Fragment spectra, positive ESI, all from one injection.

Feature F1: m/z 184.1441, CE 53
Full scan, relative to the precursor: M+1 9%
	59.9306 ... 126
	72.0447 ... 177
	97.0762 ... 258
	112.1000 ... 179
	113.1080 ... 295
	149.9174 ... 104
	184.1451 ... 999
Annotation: The ion is C9H18N3O+. A better scan would help confirm this. RT = 13.4 min.
Fragment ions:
184.1451 = C9H18N3O+ (precursor)
113.1080 = C6H13N2+ (C3H5NO lost)
97.0762 = C5H9N2+ (C4H9NO lost)
72.0447 = C3H6NO+

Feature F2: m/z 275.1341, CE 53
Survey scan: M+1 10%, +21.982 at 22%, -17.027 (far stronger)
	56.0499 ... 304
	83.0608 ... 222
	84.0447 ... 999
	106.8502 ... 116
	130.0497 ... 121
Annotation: Ion C10H19N4O5+, likely [M+H]+ of C10H18N4O5; structure open. Class: Carboxylic acids and derivatives. A better scan would help confirm this. RT = 13.8 min.
Chance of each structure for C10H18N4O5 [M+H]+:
H-Gln-Gln-OH, NC(=O)CCC(N)C(=O)NC(CCC(N)=O)C(=O)O (0.16)
Glutaminyl-Gamma-glutamate, NC(=O)CCC(N)C(=O)NC(=O)CCC(N)C(=O)O (0.03)
other (0.81)
Fragment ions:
130.0497 = C5H8NO3+
84.0447 = C4H6NO+
83.0608 = C4H7N2+
56.0499 = C3H6N+

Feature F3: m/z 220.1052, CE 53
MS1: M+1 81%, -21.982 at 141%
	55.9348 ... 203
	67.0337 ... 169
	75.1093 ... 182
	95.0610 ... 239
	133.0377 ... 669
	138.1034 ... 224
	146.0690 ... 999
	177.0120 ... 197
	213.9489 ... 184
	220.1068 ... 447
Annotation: No confident match or formula. RT = 14.8 min

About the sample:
Organism or sample type: Rattus norvegicus
Instrument: Thermo Q Exactive Orbitrap
Run details: treatment: fluoxetine; material: serum; time: 3 weeks treatment; dose: 15 mg/kg/day; health: control (group housed); group: Control
Dataset: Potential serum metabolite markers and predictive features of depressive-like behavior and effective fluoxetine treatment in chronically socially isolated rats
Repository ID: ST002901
